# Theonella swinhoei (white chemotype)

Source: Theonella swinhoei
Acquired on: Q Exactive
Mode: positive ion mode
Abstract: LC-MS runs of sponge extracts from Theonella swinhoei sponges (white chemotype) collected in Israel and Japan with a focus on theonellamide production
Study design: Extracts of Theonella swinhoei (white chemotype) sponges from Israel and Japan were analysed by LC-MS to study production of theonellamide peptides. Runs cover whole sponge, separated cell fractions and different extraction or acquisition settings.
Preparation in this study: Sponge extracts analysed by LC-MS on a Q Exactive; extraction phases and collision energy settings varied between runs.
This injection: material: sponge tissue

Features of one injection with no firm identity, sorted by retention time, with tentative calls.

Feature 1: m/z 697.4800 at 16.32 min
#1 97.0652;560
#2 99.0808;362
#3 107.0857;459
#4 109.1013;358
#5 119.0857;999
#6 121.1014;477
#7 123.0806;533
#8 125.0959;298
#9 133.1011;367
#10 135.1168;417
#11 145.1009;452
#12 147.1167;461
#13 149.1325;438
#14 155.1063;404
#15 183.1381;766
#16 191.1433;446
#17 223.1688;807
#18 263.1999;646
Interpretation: By mass alone: 149.1325 C11H17+, 147.1167 C11H15+, 135.1168 C10H15+, 133.1011 C10H13+, 121.1014 C9H13+, 119.0857 C9H11+, 109.1013 C8H13+, 107.0857 C8H11+, 99.0808 C6H11O+, 97.0652 C6H9O+. No confident formula. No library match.

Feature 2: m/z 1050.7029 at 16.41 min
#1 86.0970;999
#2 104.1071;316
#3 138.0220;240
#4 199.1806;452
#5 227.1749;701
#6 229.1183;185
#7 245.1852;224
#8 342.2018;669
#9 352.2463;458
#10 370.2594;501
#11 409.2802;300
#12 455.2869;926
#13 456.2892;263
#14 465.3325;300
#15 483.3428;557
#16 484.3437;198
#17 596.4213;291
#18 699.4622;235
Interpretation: Ion C54H96N7O13+, likely [M+H]+ of C54H95N7O13; structure open. Likely class: Peptidomimetics.
Peak assignments: 86.0970 C5H12N+; 104.1071 C5H14NO+; 199.1806 C11H23N2O+; 229.1183 C10H17N2O4+; 370.2594 C20H36NO5+; 596.4213 C34H54N5O4+; 699.4622 C40H63N2O8+

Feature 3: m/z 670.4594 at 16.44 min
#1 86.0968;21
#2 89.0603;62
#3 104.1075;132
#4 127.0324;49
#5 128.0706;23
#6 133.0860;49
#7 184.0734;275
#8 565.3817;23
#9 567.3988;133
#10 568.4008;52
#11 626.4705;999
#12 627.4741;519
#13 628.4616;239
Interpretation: Losses from the precursor: CO2 to 626.4705. By mass alone: 104.1075 C5H14NO+, 89.0603 C4H9O2+. No confident formula. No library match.

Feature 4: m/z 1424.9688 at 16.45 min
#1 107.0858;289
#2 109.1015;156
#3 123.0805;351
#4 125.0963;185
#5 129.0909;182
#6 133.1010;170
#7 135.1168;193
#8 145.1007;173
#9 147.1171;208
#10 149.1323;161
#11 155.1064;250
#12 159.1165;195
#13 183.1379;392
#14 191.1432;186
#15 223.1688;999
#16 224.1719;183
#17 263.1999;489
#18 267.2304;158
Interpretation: Best ion formula, uncertain: C78H138NO21+. Another ion of the same compound would help confirm this.
Peak assignments: 107.0858 C8H11+; 109.1015 C8H13+; 123.0805 C8H11O+; 125.0963 C8H13O+; 129.0909 C7H13O2+; 133.1010 C10H13+; 135.1168 C10H15+; 147.1171 C11H15+; 149.1323 C11H17+; 155.1064 C9H15O2+; 159.1165 C12H15+; 183.1379 C11H19O2+; 191.1432 C13H19O+

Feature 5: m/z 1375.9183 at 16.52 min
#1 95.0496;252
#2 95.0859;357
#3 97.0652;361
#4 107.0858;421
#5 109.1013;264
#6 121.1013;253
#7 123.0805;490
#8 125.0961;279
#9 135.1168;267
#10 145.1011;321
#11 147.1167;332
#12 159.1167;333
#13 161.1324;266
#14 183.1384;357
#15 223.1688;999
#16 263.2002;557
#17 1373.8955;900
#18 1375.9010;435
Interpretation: Best ion formula, uncertain: C77H131O20+.
Peak assignments: 95.0496 C6H7O+; 95.0859 C7H11+; 97.0652 C6H9O+; 107.0858 C8H11+; 109.1013 C8H13+; 121.1013 C9H13+; 123.0805 C8H11O+; 125.0961 C8H13O+; 135.1168 C10H15+; 145.1011 C11H13+; 147.1167 C11H15+; 159.1167 C12H15+; 161.1324 C12H17+; 183.1384 C11H19O2+

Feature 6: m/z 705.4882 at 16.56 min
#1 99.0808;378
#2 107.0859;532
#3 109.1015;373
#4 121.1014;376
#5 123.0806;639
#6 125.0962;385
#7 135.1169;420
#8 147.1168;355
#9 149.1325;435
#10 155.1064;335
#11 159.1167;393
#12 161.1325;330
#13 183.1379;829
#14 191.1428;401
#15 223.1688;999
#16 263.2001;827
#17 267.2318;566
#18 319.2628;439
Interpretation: By mass alone: 161.1325 C12H17+, 149.1325 C11H17+, 147.1168 C11H15+, 135.1169 C10H15+, 121.1014 C9H13+, 109.1015 C8H13+, 107.0859 C8H11+, 99.0808 C6H11O+. No confident formula. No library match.

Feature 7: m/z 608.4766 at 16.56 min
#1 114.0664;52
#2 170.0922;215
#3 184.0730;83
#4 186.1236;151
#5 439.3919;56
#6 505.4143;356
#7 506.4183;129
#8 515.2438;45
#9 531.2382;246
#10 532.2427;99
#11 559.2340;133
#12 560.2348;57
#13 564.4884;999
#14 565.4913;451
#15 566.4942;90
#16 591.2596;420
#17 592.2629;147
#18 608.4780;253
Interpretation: Losses from the precursor: CO2 to 564.4884. By mass alone: 114.0664 C4H8N3O+. No confident formula. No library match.

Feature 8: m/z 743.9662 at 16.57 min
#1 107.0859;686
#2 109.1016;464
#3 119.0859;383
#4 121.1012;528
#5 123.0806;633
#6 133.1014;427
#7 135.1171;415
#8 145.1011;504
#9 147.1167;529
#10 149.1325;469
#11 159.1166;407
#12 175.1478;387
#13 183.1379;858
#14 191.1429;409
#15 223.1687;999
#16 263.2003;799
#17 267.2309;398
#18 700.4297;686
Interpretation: By mass alone: 149.1325 C11H17+, 145.1011 C11H13+, 135.1171 C10H15+, 133.1014 C10H13+, 121.1012 C9H13+, 119.0859 C9H11+, 109.1016 C8H13+, 107.0859 C8H11+. No confident formula. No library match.
